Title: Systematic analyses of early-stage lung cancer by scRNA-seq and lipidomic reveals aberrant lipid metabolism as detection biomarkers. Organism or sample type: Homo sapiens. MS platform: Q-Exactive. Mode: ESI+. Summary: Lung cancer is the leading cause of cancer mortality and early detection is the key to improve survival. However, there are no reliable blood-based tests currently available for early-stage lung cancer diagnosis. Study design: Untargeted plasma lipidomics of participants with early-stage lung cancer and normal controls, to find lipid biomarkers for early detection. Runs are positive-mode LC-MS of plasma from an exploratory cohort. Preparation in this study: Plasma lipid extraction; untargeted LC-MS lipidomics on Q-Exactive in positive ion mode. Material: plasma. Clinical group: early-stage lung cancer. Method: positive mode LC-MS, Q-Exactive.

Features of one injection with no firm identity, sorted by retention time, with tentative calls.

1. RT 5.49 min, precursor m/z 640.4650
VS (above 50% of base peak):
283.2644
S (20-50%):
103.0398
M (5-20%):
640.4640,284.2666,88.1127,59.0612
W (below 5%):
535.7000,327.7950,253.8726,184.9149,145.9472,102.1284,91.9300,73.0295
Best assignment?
Small ions: 103.0398 C4H7O3+, 88.1127 C5H14N+, 59.0612 C2H7N2+. Candidate ion formulas, none certain: C33H62N5O7+ (score 0.09, explains 63%).

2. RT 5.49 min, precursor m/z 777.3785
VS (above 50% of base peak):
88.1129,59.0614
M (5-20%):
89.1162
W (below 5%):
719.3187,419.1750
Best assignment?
Small ions: 88.1129 C5H14N+, 59.0614 C2H7N2+.

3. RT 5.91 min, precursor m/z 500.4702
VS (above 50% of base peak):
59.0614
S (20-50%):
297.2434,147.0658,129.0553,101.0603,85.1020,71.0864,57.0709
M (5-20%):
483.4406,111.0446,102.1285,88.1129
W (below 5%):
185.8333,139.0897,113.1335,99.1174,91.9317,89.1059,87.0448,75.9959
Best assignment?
C30H62NO4+; most likely C30H58O4 as [M+NH4]+. No structure assigned. Likely class: Fatty Acyls.
Structure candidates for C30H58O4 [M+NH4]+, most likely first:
  bis(10-methylundecyl) hexanedioate, CC(C)CCCCCCCCCOC(=O)CCCCC(=O)OCCCCCCCCCC(C)C (13%)
  didodecyl hexanedioate, CCCCCCCCCCCCOC(=O)CCCCC(=O)OCCCCCCCCCCCC (10%)
  bis(2-butyloctyl) hexanedioate, CCCCCCC(CCCC)COC(=O)CCCCC(=O)OCC(CCCC)CCCCCC (4%)
  bis(2-ethyldecyl) hexanedioate, CCCCCCCCC(CC)COC(=O)CCCCC(=O)OCC(CC)CCCCCCCC (3%)
  something else (70%)
Peak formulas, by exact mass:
  147.0658: C6H11O4+
  129.0553: C6H9O3+
  113.1335: C8H17+
  111.0446: C6H7O2+
  101.0603: C5H9O2+
  99.1174: C7H15+
  85.1020: C6H13+
  71.0864: C5H11+
  57.0709: C4H9+

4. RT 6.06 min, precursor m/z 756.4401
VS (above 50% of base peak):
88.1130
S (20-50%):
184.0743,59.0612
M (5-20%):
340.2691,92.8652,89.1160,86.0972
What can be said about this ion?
Small ions: 88.1130 C5H14N+, 86.0972 C5H12N+, 59.0612 C2H7N2+.

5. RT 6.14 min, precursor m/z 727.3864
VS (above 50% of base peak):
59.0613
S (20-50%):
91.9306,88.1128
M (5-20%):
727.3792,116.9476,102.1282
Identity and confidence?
Small ions: 102.1282 C6H16N+, 88.1128 C5H14N+, 59.0613 C2H7N2+.

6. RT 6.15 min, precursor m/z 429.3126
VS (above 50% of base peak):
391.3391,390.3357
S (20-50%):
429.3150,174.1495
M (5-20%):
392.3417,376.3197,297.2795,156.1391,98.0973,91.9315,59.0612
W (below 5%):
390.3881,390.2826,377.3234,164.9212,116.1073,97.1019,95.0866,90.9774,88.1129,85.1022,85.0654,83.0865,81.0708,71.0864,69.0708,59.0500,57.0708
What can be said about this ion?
Small ions: 98.0973 C6H12N+, 59.0612 C2H7N2+.

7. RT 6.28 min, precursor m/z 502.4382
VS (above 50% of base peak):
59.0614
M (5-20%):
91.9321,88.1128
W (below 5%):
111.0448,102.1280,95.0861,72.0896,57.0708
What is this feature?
Candidate ion formulas, none certain: C31H56N3O2+ (score 0.50, explains 78%). Top candidate: [M+H]+ of C31H55N3O2. Assuming C31H56N3O2+: fragments: 88.1128 C5H14N+, 59.0614 C2H7N2+.

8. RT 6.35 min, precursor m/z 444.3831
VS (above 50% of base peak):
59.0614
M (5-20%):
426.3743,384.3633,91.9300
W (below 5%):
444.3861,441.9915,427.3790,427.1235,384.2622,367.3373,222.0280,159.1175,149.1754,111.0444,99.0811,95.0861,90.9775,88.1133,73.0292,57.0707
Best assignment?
Neutral losses: H2O to 426.3743. Small ions: 59.0614 C2H7N2+.

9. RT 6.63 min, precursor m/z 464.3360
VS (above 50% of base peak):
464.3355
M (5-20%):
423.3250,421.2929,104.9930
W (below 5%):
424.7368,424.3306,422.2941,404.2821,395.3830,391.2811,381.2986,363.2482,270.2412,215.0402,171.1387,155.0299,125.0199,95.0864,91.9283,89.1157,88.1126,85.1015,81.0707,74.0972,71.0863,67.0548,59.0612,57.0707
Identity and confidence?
Small ions: 95.0864 C7H11+, 88.1126 C5H14N+, 85.1015 C6H13+, 81.0707 C6H9+, 74.0972 C4H12N+, 71.0863 C5H11+, 67.0548 C5H7+, 59.0612 C2H7N2+, 57.0707 C4H9+.

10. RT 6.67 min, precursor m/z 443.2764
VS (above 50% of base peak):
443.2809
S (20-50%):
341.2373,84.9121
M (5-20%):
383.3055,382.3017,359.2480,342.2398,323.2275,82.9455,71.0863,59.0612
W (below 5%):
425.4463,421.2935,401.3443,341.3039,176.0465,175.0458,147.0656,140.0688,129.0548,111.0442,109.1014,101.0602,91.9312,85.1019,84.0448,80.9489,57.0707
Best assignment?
Small ions: 109.1014 C8H13+, 85.1019 C6H13+, 84.0448 C4H6NO+, 71.0863 C5H11+, 59.0612 C2H7N2+, 57.0707 C4H9+.

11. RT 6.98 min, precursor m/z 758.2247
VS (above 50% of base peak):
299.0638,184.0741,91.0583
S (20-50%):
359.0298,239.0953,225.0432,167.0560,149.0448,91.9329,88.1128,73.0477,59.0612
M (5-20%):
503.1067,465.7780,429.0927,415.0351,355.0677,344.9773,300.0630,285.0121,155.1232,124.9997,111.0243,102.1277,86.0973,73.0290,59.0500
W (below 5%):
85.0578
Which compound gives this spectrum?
Reads as siloxane background ion.

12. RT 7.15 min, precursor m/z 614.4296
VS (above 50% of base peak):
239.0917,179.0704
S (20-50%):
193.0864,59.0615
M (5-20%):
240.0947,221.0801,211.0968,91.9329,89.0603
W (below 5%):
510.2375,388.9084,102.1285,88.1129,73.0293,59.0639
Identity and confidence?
Small ions: 89.0603 C4H9O2+, 59.0615 C2H7N2+. Often a marker: 89.0603 (polyethylene glycol unit); isomers are possible.

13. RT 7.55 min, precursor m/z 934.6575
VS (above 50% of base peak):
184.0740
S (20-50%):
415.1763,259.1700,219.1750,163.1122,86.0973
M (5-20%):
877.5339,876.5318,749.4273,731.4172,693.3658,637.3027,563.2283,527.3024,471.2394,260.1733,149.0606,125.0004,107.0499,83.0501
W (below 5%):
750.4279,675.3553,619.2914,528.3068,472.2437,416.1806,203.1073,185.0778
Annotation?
Small ions: 86.0973 C5H12N+, 83.0501 C5H7O+.

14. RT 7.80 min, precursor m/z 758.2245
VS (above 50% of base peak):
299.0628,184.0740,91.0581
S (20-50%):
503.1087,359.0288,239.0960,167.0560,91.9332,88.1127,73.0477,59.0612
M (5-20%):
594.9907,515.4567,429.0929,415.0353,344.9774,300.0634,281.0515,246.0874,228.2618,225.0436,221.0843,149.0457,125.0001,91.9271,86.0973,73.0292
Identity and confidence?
Reads as siloxane background ion.

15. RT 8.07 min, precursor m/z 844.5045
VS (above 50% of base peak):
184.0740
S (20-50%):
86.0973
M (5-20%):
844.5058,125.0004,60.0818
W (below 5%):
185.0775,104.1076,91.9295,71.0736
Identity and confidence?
Small ions: 86.0973 C5H12N+, 60.0818 C3H10N+.
